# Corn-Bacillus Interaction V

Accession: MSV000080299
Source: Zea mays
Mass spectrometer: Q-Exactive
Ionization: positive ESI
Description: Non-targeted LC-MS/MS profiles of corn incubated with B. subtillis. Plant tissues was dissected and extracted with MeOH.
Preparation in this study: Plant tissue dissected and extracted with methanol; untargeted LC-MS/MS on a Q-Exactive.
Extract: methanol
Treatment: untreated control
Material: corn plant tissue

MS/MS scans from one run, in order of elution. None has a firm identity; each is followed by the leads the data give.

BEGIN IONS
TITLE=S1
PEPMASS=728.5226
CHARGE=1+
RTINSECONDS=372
601.5129 116
600.5070 535
599.5035 999 C39H67O4+
263.2366 92 C18H31O+
169.0261 127 C4H10O5P+
123.1168 111 C9H15+
121.1012 102 C9H13+
109.1012 184 C8H13+
107.0855 102 C8H11+
95.0856 402 C7H11+
93.0699 149 C7H9+
83.0857 85 C6H11+
81.0701 483 C6H9+
79.0544 105 C6H7+
END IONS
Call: Likely CCCCCC=CCC=CCCCCCCCC(=O)OCC(COP(=O)(O)OC)OC(=O)CCCCCCCC=CCC=CCCCCC or a close isomer (C40H71O8P, [M+NH4]+).
Ranked candidates for C40H71O8P [M+NH4]+: CCCCCC=CCC=CCCCCCCCC(=O)OCC(COP(=O)(O)OC)OC(=O)CCCCCCCC=CCC=CCCCCC: 72%; CCC=CCC=CCC=CCCCCCCCCCC(=O)OC(COC(=O)CCCCCCCC=CCCCCCC)COP(=O)(O)OC: 3%; none of these: 25%

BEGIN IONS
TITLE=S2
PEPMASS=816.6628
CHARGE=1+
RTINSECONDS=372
655.6095 145
654.6032 282 C40H80NO5+
637.5966 502
636.5935 999 C40H78NO4+
618.5833 175 C40H76NO3+
335.2577 195 C21H35O3+
298.2731 181 C18H36NO2+
281.2671 128
280.2629 517 C18H34NO+
262.2527 561 C18H32N+
133.0860 178
95.0855 203 C7H11+
89.0598 263
81.0700 186 C6H9+
END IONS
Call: Likely formula C46H89NO10 ([M+H]+, ion C46H90NO10+).

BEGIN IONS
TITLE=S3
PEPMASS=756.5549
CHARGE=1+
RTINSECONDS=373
601.5121 155
600.5068 470
599.5033 631 C39H67O4+
337.2803 67
184.0765 999 C12H10NO+
169.0289 144
109.1028 112
107.0870 67
95.0868 259
93.0711 91
86.0976 86
83.0858 71 C6H11+
81.0710 291
79.0554 73
END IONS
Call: Tentatively PE-NMe(16:1(9Z)/20:2(11Z,14Z)), CCCCCC=CCC=CCCCCCCCCCC(=O)OC(COC(=O)CCCCCCCC=CCCCCCC)COP(=O)(O)OCCNC or a related isomer (C42H78NO8P, [M+H]+). Class: Glycerophospholipids.

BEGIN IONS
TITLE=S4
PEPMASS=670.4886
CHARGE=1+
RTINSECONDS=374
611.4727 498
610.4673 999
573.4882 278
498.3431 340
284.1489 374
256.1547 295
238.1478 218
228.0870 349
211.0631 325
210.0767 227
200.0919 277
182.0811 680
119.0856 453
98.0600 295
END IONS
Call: Neutral losses: C2H4O2 to 610.4673. By mass alone: 119.0856 C9H11+.

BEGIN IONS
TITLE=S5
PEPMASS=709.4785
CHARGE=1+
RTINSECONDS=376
709.4791 167 precursor
599.5023 542 C37H68NaO4+
598.4910 528 C37H67NaO4+•
597.4871 999
169.0260 112
134.9818 580 CH5NaO4P+
133.1012 118 C10H13+
121.1011 132 C9H13+
119.0855 116 C9H11+
109.1013 217 C8H13+
107.0855 114 C8H11+
95.0856 380 C7H11+
93.0699 162 C7H9+
81.0701 412 C6H9+
END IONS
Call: Composition C38H71NaO8P+; not identified further.

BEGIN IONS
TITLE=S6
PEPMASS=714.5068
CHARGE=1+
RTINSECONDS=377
600.5075 140
599.5034 229
534.4875 72 C34H64NO3+
517.4809 64
516.4769 129 C34H62NO2+
280.2632 84 C18H34NO+
263.2574 208
262.2527 999 C18H32N+
250.2529 85 C17H32N+
121.1012 80 C9H13+
109.1012 101 C8H13+
95.0855 188 C7H11+
93.0699 74 C7H9+
81.0700 194 C6H9+
END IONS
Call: Composition C39H73NO8P+; not identified further. This scan alone may not settle the call.

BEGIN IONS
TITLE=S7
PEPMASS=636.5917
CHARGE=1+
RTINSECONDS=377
601.5748 60
600.5718 98 C40H74NO2+ (loss of 2 H2O)
280.2632 114 C18H34NO+
263.2565 216
262.2527 999 C18H32N+
250.2526 90 C17H32N+
245.2261 44 C18H29+
233.2263 40
135.1184 43
121.1017 40
95.0857 40 C7H11+
94.0652 62 C6H8N+
93.0700 53 C7H9+
81.0700 43 C6H9+
END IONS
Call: A weak lead: Cer 40:2;O3, C40H77NO4, [M+H]+.

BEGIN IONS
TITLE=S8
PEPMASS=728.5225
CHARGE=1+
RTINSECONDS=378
601.5126 113
600.5068 509
599.5034 999 C39H67O4+
263.2366 94 C18H31O+
169.0261 138 C4H10O5P+
123.1168 125 C9H15+
121.1012 130 C9H13+
109.1012 221 C8H13+
107.0855 132 C8H11+
95.0855 493 C7H11+
93.0699 186 C7H9+
83.0856 103 C6H11+
81.0700 570 C6H9+
79.0544 123 C6H7+
END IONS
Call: Likely CCCCCC=CCC=CCCCCCCCC(=O)OCC(COP(=O)(O)OC)OC(=O)CCCCCCCC=CCC=CCCCCC or a close isomer (C40H71O8P, [M+NH4]+).
Ranked candidates for C40H71O8P [M+NH4]+: CCCCCC=CCC=CCCCCCCCC(=O)OCC(COP(=O)(O)OC)OC(=O)CCCCCCCC=CCC=CCCCCC: 72%; CCC=CCC=CCC=CCCCCCCCCCC(=O)OC(COC(=O)CCCCCCCC=CCCCCCC)COP(=O)(O)OC: 3%; none of these: 25%

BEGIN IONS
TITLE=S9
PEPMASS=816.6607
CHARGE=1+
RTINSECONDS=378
655.6033 103
654.6017 215 C40H80NO5+
637.5959 541
636.5929 999 C40H78NO4+
619.5875 96
618.5825 238 C40H76NO3+
298.2734 204 C18H36NO2+
281.2669 131
280.2629 527 C18H34NO+
263.2614 117
262.2527 556 C18H32N+
245.2299 84
95.0856 151 C7H11+
81.0700 108 C6H9+
END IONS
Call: Likely formula C46H89NO10 ([M+H]+, ion C46H90NO10+).

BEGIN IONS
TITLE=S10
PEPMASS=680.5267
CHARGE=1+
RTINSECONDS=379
552.5067 521
551.5034 999 C35H67O4+
551.3318 167
495.2659 181
465.3334 181 C24H50O6P+
392.2627 311
391.2594 508 C20H40O5P+
353.2076 163 C16H34O6P+
279.1337 384
109.1011 144 C8H13+
95.0857 232 C7H11+
85.1014 200 C6H13+
83.0857 131 C6H11+
81.0701 175 C6H9+
END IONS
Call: Likely CCCCCCCCCCCCCCCC(=O)OCC(COP(=O)(O)OC)OC(=O)CCCCCCCCCCCCCCC or a close isomer (C36H71O8P, [M+NH4]+). This scan alone may not settle the call.
Ranked candidates for C36H71O8P [M+NH4]+: CCCCCCCCCCCCCCCC(=O)OCC(COP(=O)(O)OC)OC(=O)CCCCCCCCCCCCCCC: 42%; CCCCCCCCCCCCCCCCC(=O)OC(COC(=O)CCCCCCCCCCCCCC)COP(=O)(O)OC: 3%; none of these: 55%

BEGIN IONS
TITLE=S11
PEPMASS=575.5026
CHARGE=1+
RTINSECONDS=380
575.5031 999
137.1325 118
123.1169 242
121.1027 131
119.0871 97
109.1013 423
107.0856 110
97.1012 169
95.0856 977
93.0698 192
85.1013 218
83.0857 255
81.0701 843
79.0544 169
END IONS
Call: Formula candidates: C37H67O4+, score 0.49. By mass alone: 137.1325 C10H17+, 123.1169 C9H15+, 109.1013 C8H13+, 107.0856 C8H11+, 97.1012 C7H13+, 95.0856 C7H11+, 93.0698 C7H9+, 85.1013 C6H13+, 83.0857 C6H11+, 81.0701 C6H9+, 79.0544 C6H7+.

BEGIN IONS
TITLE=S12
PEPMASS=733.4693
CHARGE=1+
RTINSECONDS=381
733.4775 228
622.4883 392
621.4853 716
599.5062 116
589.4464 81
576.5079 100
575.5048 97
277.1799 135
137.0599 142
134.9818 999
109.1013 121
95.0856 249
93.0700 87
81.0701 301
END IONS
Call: By mass alone: 109.1013 C8H13+, 95.0856 C7H11+, 93.0700 C7H9+, 81.0701 C6H9+.

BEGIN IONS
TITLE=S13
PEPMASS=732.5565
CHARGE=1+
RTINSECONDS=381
622.4879 335
621.4849 928 C34H70O7P+
603.5337 198 C39H71O4+
599.5027 157 C39H67O4+
589.4459 97
576.5070 165
575.5037 239 C37H67O4+
277.1794 133 C17H25O3+
137.0598 127 C8H9O2+
134.9818 999
109.1013 150 C8H13+
95.0856 308 C7H11+
93.0699 96 C7H9+
81.0701 305 C6H9+
END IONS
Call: Best ion formula, uncertain: C40H79NO8P+.

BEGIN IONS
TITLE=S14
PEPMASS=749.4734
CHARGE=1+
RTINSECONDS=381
732.4663 227 C40H70NaO8P+•
731.4595 361 C40H69NaO8P+ (loss of H2O)
638.4793 210
637.4800 430
621.4731 307
620.4739 365
619.4701 747
589.4464 570
295.1900 280 C17H27O4+
277.1795 672 C17H25O3+
137.0598 503 C8H9O2+
134.9819 999 CH5NaO4P+
95.0865 248 C7H11+
81.0702 264 C6H9+
END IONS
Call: Best ion formula, uncertain: C40H71NaO9P+. Another ion of the same compound would help confirm this.

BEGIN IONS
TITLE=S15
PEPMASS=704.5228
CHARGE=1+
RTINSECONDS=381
577.5149 140
576.5071 505
575.5037 999 C37H67O4+
239.2372 42 C16H31O+
169.0262 96 C4H10O5P+
123.1168 74 C9H15+
121.1013 44 C9H13+
109.1013 140 C8H13+
97.1013 61 C7H13+
95.0856 258 C7H11+
93.0700 51 C7H9+
85.1013 72 C6H13+
83.0857 94 C6H11+
81.0701 230 C6H9+
END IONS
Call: Likely formula C38H71O8P ([M+NH4]+, ion C38H75NO8P+). Class: Glycerophospholipids.
Ranked candidates for C38H71O8P [M+NH4]+: CCCCCC=CCC=CCCCCCCCC(=O)OC(COC(=O)CCCCCCCCCCCCCCC)COP(=O)(O)OC: 30%; CCCCCC=CCC=CCCCCCCCC(=O)OCC(COP(=O)(O)OC)OC(=O)CCCCCCCCCCCCCCC (in silico): 4%; none of these: 66%
